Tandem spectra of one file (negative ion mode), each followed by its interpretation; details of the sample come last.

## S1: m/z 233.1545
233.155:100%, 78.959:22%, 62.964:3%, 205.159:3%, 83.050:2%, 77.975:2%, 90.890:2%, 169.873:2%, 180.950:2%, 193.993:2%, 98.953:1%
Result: The ion is C15H21O2-. This scan alone may not settle the call. tR 19.9 min. CE 40.

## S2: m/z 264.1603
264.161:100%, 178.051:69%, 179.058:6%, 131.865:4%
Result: Ion C15H22NO3-, likely [M-H]- of C15H23NO3; structure open. (p = 0.79). tR 19.8 min. CE 40.
Fragment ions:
  264.161 C15H22NO3- precursor
  178.051 C9H8NO3- loss of C6H14

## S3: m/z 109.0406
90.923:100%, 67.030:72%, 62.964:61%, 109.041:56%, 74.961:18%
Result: Tentative composition C5H5N2O-. tR 19.9 min. CE 40.

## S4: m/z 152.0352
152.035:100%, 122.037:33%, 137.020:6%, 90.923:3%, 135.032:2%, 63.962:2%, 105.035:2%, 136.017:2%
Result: Ion C7H6NO3-, likely [M-H]- of C7H7NO3; structure open. tR 19.8 min. CE 40.

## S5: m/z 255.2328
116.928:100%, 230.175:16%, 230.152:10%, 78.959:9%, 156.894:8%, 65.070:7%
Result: Ion C16H31O2-, likely [M-H]- of C16H32O2; structure open. Much of the strong signal is not assigned to this ion. tR 19.9 min. CE 40.

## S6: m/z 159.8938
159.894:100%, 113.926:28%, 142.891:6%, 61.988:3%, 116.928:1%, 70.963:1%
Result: Reads as inorganic or metal-containing ion. (p = 0.80). tR 19.9 min. CE 40.

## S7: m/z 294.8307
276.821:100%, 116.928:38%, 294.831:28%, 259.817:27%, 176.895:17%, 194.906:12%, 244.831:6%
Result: Reads as inorganic or metal-containing ion. (p = 0.80). tR 19.8 min. CE 40.

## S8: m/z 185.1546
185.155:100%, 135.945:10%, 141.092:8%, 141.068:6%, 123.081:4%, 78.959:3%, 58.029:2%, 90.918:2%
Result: The ion is C11H21O2-. This scan alone may not settle the call. tR 19.9 min. CE 40.

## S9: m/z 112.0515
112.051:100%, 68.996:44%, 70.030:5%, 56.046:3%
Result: Ion C4H6N3O-, likely [M-H]- of C4H7N3O; structure open. tR 19.9 min. CE 40.

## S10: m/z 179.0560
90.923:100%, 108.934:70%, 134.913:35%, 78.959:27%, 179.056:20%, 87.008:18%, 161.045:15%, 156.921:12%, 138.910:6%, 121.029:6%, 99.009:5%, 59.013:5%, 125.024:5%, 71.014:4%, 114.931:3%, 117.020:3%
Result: The ion is C6H11O6-. Much of the strong signal is not assigned to this ion. The spectrum may be mixed. tR 19.9 min. CE 40.

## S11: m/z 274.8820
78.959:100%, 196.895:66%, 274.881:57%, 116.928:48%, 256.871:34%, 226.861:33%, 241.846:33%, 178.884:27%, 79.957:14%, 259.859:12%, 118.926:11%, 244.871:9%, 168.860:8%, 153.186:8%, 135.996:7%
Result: Reads as inorganic or metal-containing ion. (p = 0.80). tR 19.9 min. CE 40.

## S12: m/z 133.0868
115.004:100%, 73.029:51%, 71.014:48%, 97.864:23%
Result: The ion is C6H13O3-. The spectrum may be mixed. tR 19.8 min. CE 40.

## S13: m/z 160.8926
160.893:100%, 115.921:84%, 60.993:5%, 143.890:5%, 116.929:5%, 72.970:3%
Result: Reads as inorganic or metal-containing ion. (p = 0.80). tR 19.9 min. CE 40.

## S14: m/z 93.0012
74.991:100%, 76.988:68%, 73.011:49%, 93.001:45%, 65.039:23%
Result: Tentative composition C2H5O2S-. This ion alone may not settle the call. The spectrum may be mixed. tR 19.8 min. CE 40.

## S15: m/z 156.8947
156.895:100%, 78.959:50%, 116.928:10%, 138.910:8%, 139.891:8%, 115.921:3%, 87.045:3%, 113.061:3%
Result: Reads as inorganic or metal-containing ion. (p = 0.80) The spectrum may be mixed. tR 19.9 min. CE 40.

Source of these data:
Acquired on: Thermo Q Exactive HF-X Orbitrap
Run type: pooled QC
Method: data-dependent MS/MS, negative mode
Sample: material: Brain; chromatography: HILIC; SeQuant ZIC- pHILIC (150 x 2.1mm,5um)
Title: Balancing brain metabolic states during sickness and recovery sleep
